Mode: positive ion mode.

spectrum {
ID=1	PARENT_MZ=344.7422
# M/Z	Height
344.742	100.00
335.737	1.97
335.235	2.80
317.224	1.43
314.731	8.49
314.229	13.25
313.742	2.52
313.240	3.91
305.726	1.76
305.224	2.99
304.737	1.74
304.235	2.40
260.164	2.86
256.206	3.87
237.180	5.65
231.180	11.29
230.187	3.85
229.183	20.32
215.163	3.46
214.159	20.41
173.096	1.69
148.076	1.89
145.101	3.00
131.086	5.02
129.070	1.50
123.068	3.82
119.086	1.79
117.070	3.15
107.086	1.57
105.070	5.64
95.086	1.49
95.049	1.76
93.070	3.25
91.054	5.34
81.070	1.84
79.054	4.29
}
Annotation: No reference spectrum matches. No confident formula. Precursor loses CH2O to 314.731. Low-mass fragments fit 131.086 C10H11+, 129.070 C10H9+, 119.086 C9H11+, 117.070 C9H9+, 107.086 C8H11+, 105.070 C8H9+, 95.086 C7H11+, 95.049 C6H7O+, 93.070 C7H9+, 91.054 C7H7+, 81.070 C6H9+, 79.054 C6H7+. Commonly read as 91.054 (benzyl or tropylium), though other structures fit. RT 427 s.

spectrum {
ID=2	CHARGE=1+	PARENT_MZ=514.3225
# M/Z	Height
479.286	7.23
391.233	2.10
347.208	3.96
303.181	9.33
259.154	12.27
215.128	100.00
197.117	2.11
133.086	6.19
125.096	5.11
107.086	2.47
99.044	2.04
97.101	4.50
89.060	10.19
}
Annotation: Likely formula C23H44O11 ([M+NH4]+, ion C23H48NO11+). RT 385 s.
Candidates for C23H44O11 [M+NH4]+, with the chance of each: O=C(O)CCCCCCCC(=O)OCCOCCOCCOCCOCCOCCOCCO (in silico) 0.15; O=C(CCCCCCCC(=O)OCCOCCOCCOCCO)OCCOCCOCCO (in silico) 0.07; none of these 0.78
Fragment ions: m/z 89.060 C4H9O2+; m/z 97.101 C7H13+; m/z 125.096 C8H13O+; m/z 133.086 C6H13O3+; m/z 215.128 C11H19O4+; m/z 259.154 C13H23O5+; m/z 479.286 C23H43O10+ (loss of H2O + NH3)

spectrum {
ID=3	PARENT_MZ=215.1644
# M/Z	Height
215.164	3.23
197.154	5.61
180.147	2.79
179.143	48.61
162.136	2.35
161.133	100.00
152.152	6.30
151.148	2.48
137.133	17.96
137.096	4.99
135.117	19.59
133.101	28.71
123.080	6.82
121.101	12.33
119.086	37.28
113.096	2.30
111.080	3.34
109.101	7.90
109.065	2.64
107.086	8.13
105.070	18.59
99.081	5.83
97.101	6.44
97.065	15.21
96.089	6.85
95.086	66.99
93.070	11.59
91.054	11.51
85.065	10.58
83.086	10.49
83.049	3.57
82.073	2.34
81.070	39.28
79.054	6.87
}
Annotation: Likely formula C12H22O3 ([M+H]+, ion C12H23O3+). RT 420 s.
Fragment ions: m/z 79.054 C6H7+; m/z 81.070 C6H9+; m/z 83.086 C6H11+; m/z 85.065 C5H9O+; m/z 91.054 C7H7+; m/z 93.070 C7H9+; m/z 95.086 C7H11+; m/z 97.065 C6H9O+; m/z 97.101 C7H13+; m/z 99.081 C6H11O+; m/z 105.070 C8H9+; m/z 107.086 C8H11+; m/z 109.101 C8H13+; m/z 119.086 C9H11+ (loss of C3H12O3); m/z 121.101 C9H13+ (loss of C3H10O3); m/z 133.101 C10H13+ (loss of C2H10O3); m/z 135.117 C10H15+ (loss of C2H8O3); m/z 137.096 C9H13O+ (loss of C3H10O2); m/z 137.133 C10H17+ (loss of C2H6O3); m/z 161.133 C12H17+ (loss of 3 H2O); m/z 179.143 C12H19O+ (loss of 2 H2O); m/z 197.154 C12H21O2+ (loss of H2O); m/z 215.164 C12H23O3+ (precursor)

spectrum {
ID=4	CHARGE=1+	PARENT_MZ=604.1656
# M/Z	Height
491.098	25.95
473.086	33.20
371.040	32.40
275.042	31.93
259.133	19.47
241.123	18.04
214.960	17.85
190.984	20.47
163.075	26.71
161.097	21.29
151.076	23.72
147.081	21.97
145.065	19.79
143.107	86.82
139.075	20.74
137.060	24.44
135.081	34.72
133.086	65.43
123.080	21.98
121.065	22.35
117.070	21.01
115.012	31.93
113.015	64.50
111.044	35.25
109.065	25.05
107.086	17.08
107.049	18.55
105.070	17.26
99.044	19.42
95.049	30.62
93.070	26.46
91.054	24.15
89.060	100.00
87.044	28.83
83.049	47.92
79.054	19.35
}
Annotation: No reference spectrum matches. No confident formula. Low-mass fragments fit 151.076 C9H11O2+, 143.107 C8H15O2+, 137.060 C8H9O2+, 135.081 C9H11O+, 133.086 C6H13O3+, 123.080 C8H11O+, 121.065 C8H9O+, 117.070 C9H9+, 111.044 C6H7O2+, 109.065 C7H9O+, 107.086 C8H11+, 107.049 C7H7O+, 105.070 C8H9+, 99.044 C5H7O2+, 95.049 C6H7O+, 93.070 C7H9+, 91.054 C7H7+, 89.060 C4H9O2+, 87.044 C4H7O2+, 83.049 C5H7O+, 79.054 C6H7+. Commonly read as 133.086 (polyethylene glycol unit), 91.054 (benzyl or tropylium), 89.060 (polyethylene glycol unit), though other structures fit. RT 426 s.

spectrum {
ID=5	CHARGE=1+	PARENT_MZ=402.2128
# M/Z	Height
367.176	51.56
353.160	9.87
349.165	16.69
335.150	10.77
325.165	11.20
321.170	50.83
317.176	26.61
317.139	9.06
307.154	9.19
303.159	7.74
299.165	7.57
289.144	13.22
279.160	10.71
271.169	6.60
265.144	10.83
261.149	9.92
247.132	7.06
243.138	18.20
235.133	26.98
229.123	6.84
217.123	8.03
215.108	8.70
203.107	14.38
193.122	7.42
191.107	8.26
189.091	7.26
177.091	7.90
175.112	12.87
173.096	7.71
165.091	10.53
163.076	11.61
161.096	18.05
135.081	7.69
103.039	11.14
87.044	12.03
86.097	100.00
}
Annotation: Ion formula probably C19H32NO8+. RT 401 s.
Fragment ions: m/z 87.044 C4H7O2+; m/z 103.039 C4H7O3+; m/z 135.081 C9H11O+; m/z 161.096 C11H13O+; m/z 163.076 C10H11O2+; m/z 165.091 C10H13O2+; m/z 173.096 C12H13O+; m/z 175.112 C12H15O+; m/z 177.091 C11H13O2+; m/z 189.091 C12H13O2+; m/z 191.107 C12H15O2+; m/z 193.122 C12H17O2+; m/z 203.107 C13H15O2+; m/z 215.108 C14H15O2+; m/z 217.123 C14H17O2+; m/z 235.133 C14H19O3+; m/z 243.138 C16H19O2+; m/z 261.149 C16H21O3+; m/z 265.144 C15H21O4+; m/z 271.169 C18H23O2+; m/z 279.160 C16H23O4+; m/z 289.144 C17H21O4+; m/z 303.159 C18H23O4+ (loss of CH9NO4); m/z 307.154 C17H23O5+ (loss of C2H9NO3); m/z 317.139 C18H21O5+ (loss of CH11NO3); m/z 321.170 C18H25O5+ (loss of CH7NO3); m/z 325.165 C17H25O6+ (loss of C2H7NO2); m/z 335.150 C18H23O6+ (loss of CH9NO2); m/z 349.165 C19H25O6+ (loss of 2 H2O + NH3); m/z 353.160 C18H25O7+ (loss of CH7NO); m/z 367.176 C19H27O7+ (loss of H2O + NH3)

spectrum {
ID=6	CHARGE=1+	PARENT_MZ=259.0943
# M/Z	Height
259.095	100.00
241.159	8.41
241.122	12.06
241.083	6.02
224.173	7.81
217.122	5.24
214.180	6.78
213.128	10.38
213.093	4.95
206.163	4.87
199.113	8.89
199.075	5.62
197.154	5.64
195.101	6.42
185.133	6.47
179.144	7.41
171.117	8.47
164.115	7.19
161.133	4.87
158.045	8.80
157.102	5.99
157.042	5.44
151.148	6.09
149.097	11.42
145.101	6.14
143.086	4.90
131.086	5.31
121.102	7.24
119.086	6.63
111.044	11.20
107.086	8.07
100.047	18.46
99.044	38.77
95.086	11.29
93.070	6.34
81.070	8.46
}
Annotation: Likely formula C13H16O4 ([M+Na]+, ion C13H16NaO4+). This ion alone may not settle the call. RT 454 s.
Fragment ions: m/z 81.070 C6H9+; m/z 93.070 C7H9+; m/z 95.086 C7H11+; m/z 99.044 C5H7O2+; m/z 107.086 C8H11+; m/z 111.044 C6H7O2+; m/z 119.086 C9H11+; m/z 121.102 C9H13+; m/z 131.086 C10H11+; m/z 143.086 C11H11+; m/z 145.101 C11H13+; m/z 149.097 C10H13O+; m/z 157.102 C12H13+; m/z 195.101 C11H15O3+ (loss of C2HNaO); m/z 199.075 C13H11O2+ (loss of H5NaO2); m/z 241.083 C13H14NaO3+ (loss of H2O); m/z 259.095 C13H16NaO4+ (precursor)

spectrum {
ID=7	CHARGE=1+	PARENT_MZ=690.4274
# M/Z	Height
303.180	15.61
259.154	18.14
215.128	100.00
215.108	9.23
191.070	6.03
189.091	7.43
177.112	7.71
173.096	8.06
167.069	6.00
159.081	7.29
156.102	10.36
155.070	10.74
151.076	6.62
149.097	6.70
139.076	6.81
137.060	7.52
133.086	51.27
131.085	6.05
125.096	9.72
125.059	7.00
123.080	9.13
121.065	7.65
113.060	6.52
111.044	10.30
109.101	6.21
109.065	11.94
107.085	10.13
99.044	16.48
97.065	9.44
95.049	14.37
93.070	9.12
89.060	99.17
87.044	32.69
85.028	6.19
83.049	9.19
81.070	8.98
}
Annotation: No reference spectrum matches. Candidate ion formulas, none certain: C31H64NO15+, score 0.50. Under C31H64NO15+: fragments: 303.180 C15H27O6+, 259.154 C13H23O5+, 215.128 C11H19O4+, 215.108 C14H15O2+, 191.070 C11H11O3+, 189.091 C12H13O2+, 177.112 C8H17O4+, 173.096 C12H13O+, 159.081 C11H11O+, 156.102 C8H14NO2+, 155.070 C8H11O3+, 151.076 C9H11O2+, 149.097 C10H13O+, 139.076 C8H11O2+, 137.060 C8H9O2+, 133.086 C6H13O3+, 131.085 C10H11+, 125.096 C8H13O+, 125.059 C7H9O2+, 123.080 C8H11O+, 121.065 C8H9O+, 113.060 C6H9O2+, 111.044 C6H7O2+, 109.101 C8H13+, 109.065 C7H9O+, 107.085 C8H11+, 99.044 C5H7O2+, 97.065 C6H9O+, 95.049 C6H7O+, 93.070 C7H9+, 89.060 C4H9O2+, 87.044 C4H7O2+, 85.028 C4H5O2+, 83.049 C5H7O+, 81.070 C6H9+. RT 405 s.

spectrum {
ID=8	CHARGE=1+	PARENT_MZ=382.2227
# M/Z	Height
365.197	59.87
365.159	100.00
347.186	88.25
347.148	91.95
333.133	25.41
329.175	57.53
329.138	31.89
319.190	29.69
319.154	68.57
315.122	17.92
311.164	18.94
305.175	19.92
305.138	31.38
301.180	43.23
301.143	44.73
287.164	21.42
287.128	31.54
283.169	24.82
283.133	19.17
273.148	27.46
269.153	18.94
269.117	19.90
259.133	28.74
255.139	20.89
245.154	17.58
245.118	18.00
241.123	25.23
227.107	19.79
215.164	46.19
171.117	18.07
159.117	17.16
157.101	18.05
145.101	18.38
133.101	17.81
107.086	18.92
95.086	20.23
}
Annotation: Likely formula C20H28O6 ([M+NH4]+, ion C20H32NO6+). RT 413 s.
Fragment ions: m/z 95.086 C7H11+; m/z 107.086 C8H11+; m/z 133.101 C10H13+; m/z 145.101 C11H13+; m/z 157.101 C12H13+; m/z 159.117 C12H15+; m/z 171.117 C13H15+; m/z 215.164 C12H23O3+; m/z 245.154 C16H21O2+; m/z 255.139 C17H19O2+; m/z 269.117 C17H17O3+; m/z 269.153 C18H21O2+; m/z 273.148 C17H21O3+; m/z 283.133 C18H19O3+ (loss of C2H13NO3); m/z 283.169 C19H23O2+ (loss of CH9NO4); m/z 287.128 C17H19O4+ (loss of C3H13NO2); m/z 287.164 C18H23O3+ (loss of C2H9NO3); m/z 301.143 C18H21O4+ (loss of C2H11NO2); m/z 301.180 C19H25O3+ (loss of CH7NO3); m/z 305.138 C17H21O5+ (loss of C3H11NO); m/z 305.175 C18H25O4+ (loss of C2H7NO2); m/z 311.164 C20H23O3+ (loss of H9NO3); m/z 319.154 C18H23O5+ (loss of C2H9NO); m/z 319.190 C19H27O4+ (loss of CH5NO2); m/z 329.175 C20H25O4+ (loss of 2 H2O + NH3); m/z 347.186 C20H27O5+ (loss of H2O + NH3); m/z 365.197 C20H29O6+ (loss of NH3)

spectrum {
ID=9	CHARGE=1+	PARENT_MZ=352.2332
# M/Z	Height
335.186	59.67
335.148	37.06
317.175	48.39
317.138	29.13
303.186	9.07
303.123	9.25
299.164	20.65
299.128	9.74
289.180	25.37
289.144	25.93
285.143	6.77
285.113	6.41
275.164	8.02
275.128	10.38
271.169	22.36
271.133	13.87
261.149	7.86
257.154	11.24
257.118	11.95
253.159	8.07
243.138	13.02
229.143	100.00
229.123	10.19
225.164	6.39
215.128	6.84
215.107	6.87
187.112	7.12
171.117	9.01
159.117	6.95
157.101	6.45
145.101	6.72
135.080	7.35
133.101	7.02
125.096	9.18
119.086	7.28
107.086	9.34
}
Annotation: Ion formula C16H34NO7+; adduct and structure open. Some main peaks are unassigned, so the spectrum may be mixed. RT 446 s.

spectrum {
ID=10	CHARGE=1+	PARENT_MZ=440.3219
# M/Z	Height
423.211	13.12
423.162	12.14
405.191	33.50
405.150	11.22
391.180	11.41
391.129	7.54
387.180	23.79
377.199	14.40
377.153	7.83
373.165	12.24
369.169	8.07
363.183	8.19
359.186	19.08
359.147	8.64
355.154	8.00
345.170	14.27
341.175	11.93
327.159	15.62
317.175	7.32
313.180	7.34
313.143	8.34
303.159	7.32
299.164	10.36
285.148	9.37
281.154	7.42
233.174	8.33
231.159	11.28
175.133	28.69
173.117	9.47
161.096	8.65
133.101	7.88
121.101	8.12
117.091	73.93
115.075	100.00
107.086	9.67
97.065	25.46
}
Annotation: Likely formula C21H42O8 ([M+NH4]+, ion C21H46NO8+). Class: Organooxygen compounds. This scan alone may not settle the call. RT 427 s.
Fragment ions: m/z 97.065 C6H9O+; m/z 107.086 C8H11+; m/z 115.075 C6H11O2+; m/z 117.091 C6H13O2+; m/z 121.101 C9H13+; m/z 133.101 C10H13+; m/z 161.096 C11H13O+; m/z 173.117 C9H17O3+; m/z 175.133 C9H19O3+; m/z 231.159 C12H23O4+

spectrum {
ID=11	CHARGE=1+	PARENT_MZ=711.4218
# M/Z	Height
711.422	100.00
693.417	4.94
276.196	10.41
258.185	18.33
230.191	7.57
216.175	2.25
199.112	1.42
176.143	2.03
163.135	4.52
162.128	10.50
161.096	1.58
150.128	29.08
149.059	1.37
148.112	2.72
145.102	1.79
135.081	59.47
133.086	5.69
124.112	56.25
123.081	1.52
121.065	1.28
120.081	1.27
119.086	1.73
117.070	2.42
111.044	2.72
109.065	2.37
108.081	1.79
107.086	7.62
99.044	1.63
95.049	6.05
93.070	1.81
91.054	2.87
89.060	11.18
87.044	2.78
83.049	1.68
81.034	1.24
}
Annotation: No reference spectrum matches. Candidate ion formulas, none certain: C40H59N2O9+, score 0.26. Low-mass fragments fit 162.128 C11H16N+, 150.128 C10H16N+, 135.081 C9H11O+, 133.086 C6H13O3+, 124.112 C8H14N+, 107.086 C8H11+, 95.049 C6H7O+, 89.060 C4H9O2+. Commonly read as 89.060 (polyethylene glycol unit), though other structures fit. RT 412 s.

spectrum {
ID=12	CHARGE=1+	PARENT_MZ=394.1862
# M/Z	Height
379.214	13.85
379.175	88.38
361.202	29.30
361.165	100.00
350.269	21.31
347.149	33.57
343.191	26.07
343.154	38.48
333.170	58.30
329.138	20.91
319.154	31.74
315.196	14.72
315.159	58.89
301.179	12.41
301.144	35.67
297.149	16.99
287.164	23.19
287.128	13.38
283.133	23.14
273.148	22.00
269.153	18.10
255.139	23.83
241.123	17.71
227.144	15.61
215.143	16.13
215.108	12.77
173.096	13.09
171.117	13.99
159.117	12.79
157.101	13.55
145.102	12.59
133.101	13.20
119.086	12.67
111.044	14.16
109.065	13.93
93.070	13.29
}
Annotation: Ion formula probably C20H28NO7+. RT 431 s.
Fragment ions: m/z 93.070 C7H9+; m/z 109.065 C7H9O+; m/z 111.044 C6H7O2+; m/z 119.086 C9H11+; m/z 133.101 C10H13+; m/z 145.102 C11H13+; m/z 157.101 C12H13+; m/z 159.117 C12H15+; m/z 171.117 C13H15+; m/z 173.096 C12H13O+; m/z 215.143 C15H19O+; m/z 227.144 C16H19O+; m/z 241.123 C16H17O2+; m/z 255.139 C17H19O2+; m/z 269.153 C18H21O2+; m/z 273.148 C17H21O3+; m/z 283.133 C18H19O3+; m/z 287.128 C17H19O4+; m/z 287.164 C18H23O3+; m/z 297.149 C19H21O3+ (loss of CH7NO4); m/z 301.144 C18H21O4+ (loss of C2H7NO3); m/z 301.179 C19H25O3+ (loss of CH3NO4); m/z 315.159 C19H23O4+ (loss of CH5NO3); m/z 319.154 C18H23O5+ (loss of C2H5NO2); m/z 329.138 C19H21O5+ (loss of CH7NO2); m/z 333.170 C19H25O5+ (loss of CH3NO2); m/z 347.149 C19H23O6+ (loss of CH5NO)

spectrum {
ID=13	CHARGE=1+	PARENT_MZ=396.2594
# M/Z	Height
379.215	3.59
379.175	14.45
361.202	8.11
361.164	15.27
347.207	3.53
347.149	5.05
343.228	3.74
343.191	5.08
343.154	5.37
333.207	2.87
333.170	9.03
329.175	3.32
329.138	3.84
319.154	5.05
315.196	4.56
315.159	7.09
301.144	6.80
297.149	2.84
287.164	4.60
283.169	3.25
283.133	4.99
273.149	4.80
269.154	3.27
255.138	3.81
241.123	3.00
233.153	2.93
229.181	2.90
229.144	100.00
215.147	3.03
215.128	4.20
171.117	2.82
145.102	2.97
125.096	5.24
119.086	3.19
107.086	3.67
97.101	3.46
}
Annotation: Ion formula C18H38NO8+; adduct and structure open. Some main peaks are unassigned, so the spectrum may be mixed. RT 453 s.

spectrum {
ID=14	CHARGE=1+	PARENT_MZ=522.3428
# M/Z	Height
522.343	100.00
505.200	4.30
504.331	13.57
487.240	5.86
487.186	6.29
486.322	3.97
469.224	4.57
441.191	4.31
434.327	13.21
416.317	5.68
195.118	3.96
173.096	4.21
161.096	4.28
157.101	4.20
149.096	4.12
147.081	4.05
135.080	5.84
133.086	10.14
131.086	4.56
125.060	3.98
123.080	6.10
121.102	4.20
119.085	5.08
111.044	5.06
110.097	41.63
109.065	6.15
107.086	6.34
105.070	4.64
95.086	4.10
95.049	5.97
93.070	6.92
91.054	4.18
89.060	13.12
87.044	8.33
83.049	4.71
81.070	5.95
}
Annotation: Ion formula probably C29H48NO7+. RT 392 s.
Fragment ions: m/z 81.070 C6H9+; m/z 83.049 C5H7O+; m/z 87.044 C4H7O2+; m/z 91.054 C7H7+; m/z 93.070 C7H9+; m/z 95.049 C6H7O+; m/z 95.086 C7H11+; m/z 105.070 C8H9+; m/z 107.086 C8H11+; m/z 109.065 C7H9O+; m/z 110.097 C7H12N+; m/z 111.044 C6H7O2+; m/z 119.085 C9H11+; m/z 121.102 C9H13+; m/z 123.080 C8H11O+; m/z 125.060 C7H9O2+; m/z 131.086 C10H11+; m/z 135.080 C9H11O+; m/z 147.081 C10H11O+; m/z 149.096 C10H13O+; m/z 157.101 C12H13+; m/z 161.096 C11H13O+; m/z 173.096 C12H13O+; m/z 195.118 C15H15+; m/z 416.317 C26H42NO3+; m/z 434.327 C26H44NO4+ (loss of C3H4O3); m/z 486.322 C29H44NO5+ (loss of 2 H2O); m/z 522.343 C29H48NO7+ (precursor)

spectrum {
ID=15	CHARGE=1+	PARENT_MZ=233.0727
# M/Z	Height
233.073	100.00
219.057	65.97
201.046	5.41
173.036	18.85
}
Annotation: Probably not a sample metabolite as such: calcium adduct ion, CaC11H15NO2+. RT 424 s.

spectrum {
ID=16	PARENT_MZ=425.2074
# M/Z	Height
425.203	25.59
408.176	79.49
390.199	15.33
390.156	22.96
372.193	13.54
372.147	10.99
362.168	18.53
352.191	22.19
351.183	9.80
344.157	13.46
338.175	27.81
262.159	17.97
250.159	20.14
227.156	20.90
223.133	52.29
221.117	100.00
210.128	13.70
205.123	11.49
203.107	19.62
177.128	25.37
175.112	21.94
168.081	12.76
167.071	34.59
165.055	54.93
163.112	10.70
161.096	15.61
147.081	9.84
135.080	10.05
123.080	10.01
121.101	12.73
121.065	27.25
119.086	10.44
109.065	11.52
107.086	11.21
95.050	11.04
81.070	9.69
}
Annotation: Likely formula C24H28N2O5 ([M+H]+, ion C24H29N2O5+). RT 397 s.
Fragment ions: m/z 81.070 C6H9+; m/z 95.050 C6H7O+; m/z 107.086 C8H11+; m/z 109.065 C7H9O+; m/z 119.086 C9H11+; m/z 121.065 C8H9O+; m/z 121.101 C9H13+; m/z 123.080 C8H11O+; m/z 135.080 C9H11O+; m/z 147.081 C10H11O+; m/z 161.096 C11H13O+; m/z 163.112 C11H15O+; m/z 165.055 C9H9O3+; m/z 167.071 C9H11O3+; m/z 168.081 C12H10N+; m/z 175.112 C12H15O+; m/z 177.128 C12H17O+; m/z 203.107 C13H15O2+; m/z 205.123 C13H17O2+; m/z 210.128 C15H16N+; m/z 221.117 C13H17O3+; m/z 223.133 C13H19O3+; m/z 250.159 C18H20N+; m/z 262.159 C19H20N+; m/z 338.175 C21H24NO3+ (loss of C3H5NO2); m/z 352.191 C22H26NO3+ (loss of C2H3NO2); m/z 372.193 C22H28O5+•; m/z 425.203 C24H29N2O5+ (precursor)

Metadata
Source given for the study: Ocean Environmental Samples
Instrument: Q Exactive
This injection: method: Q Exactive LC-MS
Data set: 220420 PlumesBlooms EnvMetabOrbi
Keywords: Ocean
